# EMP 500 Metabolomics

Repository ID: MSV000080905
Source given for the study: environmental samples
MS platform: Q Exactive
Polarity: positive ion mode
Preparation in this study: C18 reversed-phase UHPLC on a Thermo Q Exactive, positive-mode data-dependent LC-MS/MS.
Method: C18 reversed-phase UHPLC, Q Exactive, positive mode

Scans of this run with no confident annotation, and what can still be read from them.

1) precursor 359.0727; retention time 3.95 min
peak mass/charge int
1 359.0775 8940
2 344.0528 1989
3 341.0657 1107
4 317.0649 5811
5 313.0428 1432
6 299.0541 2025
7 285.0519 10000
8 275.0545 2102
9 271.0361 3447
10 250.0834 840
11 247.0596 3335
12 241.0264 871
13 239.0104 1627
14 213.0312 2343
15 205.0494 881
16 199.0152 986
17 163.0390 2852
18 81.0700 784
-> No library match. Formula: undetermined. Low-mass fragments fit 81.0700 C6H9+.

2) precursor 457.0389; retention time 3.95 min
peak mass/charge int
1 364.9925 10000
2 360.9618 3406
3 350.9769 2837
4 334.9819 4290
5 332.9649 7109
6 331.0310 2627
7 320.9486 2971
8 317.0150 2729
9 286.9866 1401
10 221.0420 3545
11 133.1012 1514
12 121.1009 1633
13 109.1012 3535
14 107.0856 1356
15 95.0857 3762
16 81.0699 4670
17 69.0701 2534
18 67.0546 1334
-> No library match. Formula: undetermined. Low-mass fragments fit 133.1012 C10H13+, 121.1009 C9H13+, 109.1012 C8H13+, 107.0856 C8H11+, 95.0857 C7H11+, 81.0699 C6H9+, 69.0701 C5H9+, 67.0546 C5H7+.

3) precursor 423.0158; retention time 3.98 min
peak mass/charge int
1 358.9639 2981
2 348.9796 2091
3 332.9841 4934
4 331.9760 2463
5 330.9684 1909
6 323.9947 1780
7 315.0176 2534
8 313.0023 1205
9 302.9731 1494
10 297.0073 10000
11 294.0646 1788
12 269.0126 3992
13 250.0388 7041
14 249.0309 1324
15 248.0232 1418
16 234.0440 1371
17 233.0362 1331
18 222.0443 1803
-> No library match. Formula candidates: C15H18ClO8P2+, score 0.09.

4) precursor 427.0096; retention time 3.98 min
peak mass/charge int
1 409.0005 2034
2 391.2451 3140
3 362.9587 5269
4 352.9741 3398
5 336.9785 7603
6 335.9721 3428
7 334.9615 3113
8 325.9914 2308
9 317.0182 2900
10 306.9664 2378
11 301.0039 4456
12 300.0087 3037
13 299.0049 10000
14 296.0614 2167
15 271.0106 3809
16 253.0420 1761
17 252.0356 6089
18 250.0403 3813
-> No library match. Formula candidates: C12H15N2O11S2+, score 0.45. Losses from the precursor: H2O to 409.0005.

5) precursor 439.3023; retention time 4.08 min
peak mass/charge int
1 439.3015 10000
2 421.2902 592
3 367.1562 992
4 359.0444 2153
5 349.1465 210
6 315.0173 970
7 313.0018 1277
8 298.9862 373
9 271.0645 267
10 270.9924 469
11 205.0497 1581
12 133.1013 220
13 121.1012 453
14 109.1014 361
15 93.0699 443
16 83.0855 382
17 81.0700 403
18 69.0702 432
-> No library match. Formula: undetermined. Low-mass fragments fit 133.1013 C10H13+, 121.1012 C9H13+, 109.1014 C8H13+, 93.0699 C7H9+, 83.0855 C6H11+, 81.0700 C6H9+, 69.0702 C5H9+.

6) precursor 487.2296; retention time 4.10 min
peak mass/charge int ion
1 487.2299 10000 C25H36NaO8+ (precursor)
2 455.0279 139
3 388.2170 429
4 387.2143 3591
5 383.0512 175
6 345.2037 308 C19H30NaO4+
7 285.0964 324 C13H17O7+
8 229.0710 1132 C10H13O6+
9 159.0208 318
10 123.0051 283 C4H4NaO3+
11 121.1010 139
12 109.1014 160 C8H13+
13 107.0854 143
14 95.0856 267 C7H11+
15 81.0699 389 C6H9+
16 80.9479 265
17 69.0701 151 C5H9+
18 59.0608 302
-> Tentative composition C25H36NaO8+.

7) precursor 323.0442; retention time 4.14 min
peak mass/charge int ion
1 323.0442 2666 C13H17Cl2O5+ (precursor)
2 291.1944 435
3 291.0179 1254 C12H13Cl2O4+ (loss of CH4O)
4 290.1825 305
5 250.0110 496
6 249.0076 10000 C10H11Cl2O3+ (loss of C3H6O2)
7 214.0343 317
8 213.0312 6753 C10H10ClO3+
9 185.0362 1783 C9H10ClO2+
10 177.0544 1154 C10H9O3+
11 154.9892 441 C7H4ClO2+
12 149.0598 330
13 137.0596 1246 C8H9O2+
-> Tentative composition C13H17Cl2O5+.

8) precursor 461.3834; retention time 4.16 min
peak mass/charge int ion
1 407.3520 6406 C26H47O3+ (loss of 3 H2O)
2 389.3413 10000 C26H45O2+ (loss of H8O4)
3 371.3314 2306 C26H43O+ (loss of H10O5)
4 149.1325 2961 C11H17+
5 135.1170 3171 C10H15+
6 121.1011 5405 C9H13+
7 119.0855 1902 C9H11+
8 109.1012 3862 C8H13+
9 107.0854 3682 C8H11+
10 105.0698 2084 C8H9+
11 95.0855 8535 C7H11+
12 93.0699 3201 C7H9+
13 83.0856 3025 C6H11+
14 81.0700 7314 C6H9+
15 71.0858 2426 C5H11+
16 69.0702 3315 C5H9+
17 67.0545 3721 C5H7+
18 57.0703 2206 C4H9+
-> C26H53O6+; most likely C26H52O6 as [M+H]+. No structure assigned.
Structure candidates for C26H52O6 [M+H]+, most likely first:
  2,16,17,21-tetrahydroxyhexacosanoic acid, CCCCCC(O)CCCC(O)C(O)CCCCCCCCCCCCCC(O)C(=O)O: 0.11
  [1,2,2,3,3-pentakis(hydroxymethyl)cycloicosyl]methanol, OCC1(CO)CCCCCCCCCCCCCCCCCC(CO)(CO)C1(CO)CO: 0.03
  not listed: 0.86

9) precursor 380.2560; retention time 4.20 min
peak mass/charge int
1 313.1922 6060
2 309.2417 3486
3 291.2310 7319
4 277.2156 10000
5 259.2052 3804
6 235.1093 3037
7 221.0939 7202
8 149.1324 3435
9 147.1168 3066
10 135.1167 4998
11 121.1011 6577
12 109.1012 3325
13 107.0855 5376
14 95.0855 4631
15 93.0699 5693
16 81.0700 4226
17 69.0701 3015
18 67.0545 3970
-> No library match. Formula candidates: C18H39NO5P+, score 0.26. Low-mass fragments fit 149.1324 C11H17+, 147.1168 C11H15+, 135.1167 C10H15+, 121.1011 C9H13+, 109.1012 C8H13+, 107.0855 C8H11+, 95.0855 C7H11+, 93.0699 C7H9+, 81.0700 C6H9+, 69.0701 C5H9+, 67.0545 C5H7+.

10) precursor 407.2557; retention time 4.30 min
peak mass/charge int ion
1 389.2449 7124
2 279.2311 2363
3 261.2208 3525 C18H29O+
4 243.2105 2214 C18H27+
5 181.1222 2954 C11H17O2+
6 173.1324 1852 C13H17+
7 149.1324 2175 C11H17+
8 135.1167 3025 C10H15+
9 133.1011 1838 C10H13+
10 123.1168 2462 C9H15+
11 121.1011 3328 C9H13+
12 109.1011 4983 C8H13+
13 107.0854 3674 C8H11+
14 95.0855 9399 C7H11+
15 93.0699 3682 C7H9+
16 81.0700 10000 C6H9+
17 69.0702 3757 C5H9+
18 67.0545 6055 C5H7+
-> Tentative composition C27H35O3+. This ion alone may not settle the call.

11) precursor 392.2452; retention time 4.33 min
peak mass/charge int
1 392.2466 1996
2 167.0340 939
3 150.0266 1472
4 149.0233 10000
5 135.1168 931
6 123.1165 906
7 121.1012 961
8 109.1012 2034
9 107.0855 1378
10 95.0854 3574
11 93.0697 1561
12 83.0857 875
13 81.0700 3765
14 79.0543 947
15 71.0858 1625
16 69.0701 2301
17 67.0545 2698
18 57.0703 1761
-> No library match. Formula candidates: C19H38NO5S+, score 0.84. If right, neutral C19H37NO5S, [M+H]+. If C19H38NO5S+: fragments: 167.0340 C8H7O4+, 149.0233 C8H5O3+, 135.1168 C10H15+, 123.1165 C9H15+, 121.1012 C9H13+, 109.1012 C8H13+, 107.0855 C8H11+, 95.0854 C7H11+, 93.0697 C7H9+, 83.0857 C6H11+, 81.0700 C6H9+, 79.0543 C6H7+, 71.0858 C5H11+, 69.0701 C5H9+, 67.0545 C5H7+, 57.0703 C4H9+.

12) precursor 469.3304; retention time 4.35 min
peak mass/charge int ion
1 469.3312 10000 C30H45O4+ (precursor)
2 175.1485 98 C13H19+
3 151.1117 1299 C10H15O+
4 140.0681 1249
5 137.0956 106 C9H13O+
6 135.1169 108 C10H15+
7 133.1008 105 C10H13+
8 123.1165 114 C9H15+
9 121.1010 207 C9H13+
10 119.0855 101 C9H11+
11 111.0804 113 C7H11O+
12 109.1010 221 C8H13+
13 107.0854 310 C8H11+
14 95.0856 218 C7H11+
15 83.0856 110 C6H11+
16 81.0701 237 C6H9+
17 69.0699 125 C5H9+
18 67.0545 105 C5H7+
-> [M+H]+ of C30H44O4, probably 3-oxoglycyrrhetinic acid, CC1(C(=O)O)CCC2(C)CCC3(C)C(=CC(=O)C4C5(C)CCC(=O)C(C)(C)C5CCC43C)C2C1.
Structure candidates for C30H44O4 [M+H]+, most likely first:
  3-oxoglycyrrhetinic acid, CC1(C(=O)O)CCC2(C)CCC3(C)C(=CC(=O)C4C5(C)CCC(=O)C(C)(C)C5CCC43C)C2C1: 0.78
  not listed: 0.22

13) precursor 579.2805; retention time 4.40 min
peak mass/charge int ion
1 579.2802 616 C25H48NaO11S+ (precursor)
2 542.4035 587
3 354.2705 1003
4 353.2663 10000 C19H38NaO4+
5 341.0525 414
6 249.0038 606
7 237.1523 505
8 236.1492 3335
9 230.9929 630
10 149.0210 426
11 144.1019 360
12 115.0365 341
-> Likely the lipid SQMG 16:0 (C25H48O11S, [M+Na]+).

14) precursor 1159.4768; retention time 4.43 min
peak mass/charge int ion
1 539.2073 714
2 453.1738 2246
3 385.1471 481
4 367.1364 4707 C16H24NaO8+
5 299.1088 1346 C12H20NaO7+
6 281.0989 10000 C12H18NaO6+
7 213.0740 1260 C8H14NaO5+
8 195.0626 7017 C8H12NaO4+
9 69.0338 1099 C4H5O+
-> C52H80NaO27+; most likely C52H80O27 as [M+Na]+. No structure assigned.
Structure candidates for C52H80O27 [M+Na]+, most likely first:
  CC(O)CC(=O)OC(C)CC(=O)OC(C)CC(=O)OC(C)CC(=O)OC(C)CC(=O)OC(C)CC(=O)OC(C)CC(=O)OC(C)CC(=O)OC(C)CC(=O)OC(C)CC(=O)OC(C)CC(=O)OC(C)CC(=O)OC(C)CC(=O)O (in silico): 0.18
  not listed: 0.82

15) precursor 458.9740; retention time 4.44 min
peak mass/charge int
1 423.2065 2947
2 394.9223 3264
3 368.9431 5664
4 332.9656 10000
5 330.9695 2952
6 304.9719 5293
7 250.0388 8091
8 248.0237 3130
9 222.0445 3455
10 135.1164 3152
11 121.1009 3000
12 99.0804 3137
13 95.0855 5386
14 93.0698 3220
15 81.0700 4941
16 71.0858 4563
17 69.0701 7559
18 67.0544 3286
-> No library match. Formula: undetermined. Low-mass fragments fit 135.1164 C10H15+, 121.1009 C9H13+, 95.0855 C7H11+, 93.0698 C7H9+, 81.0700 C6H9+, 71.0858 C5H11+, 69.0701 C5H9+, 67.0544 C5H7+.
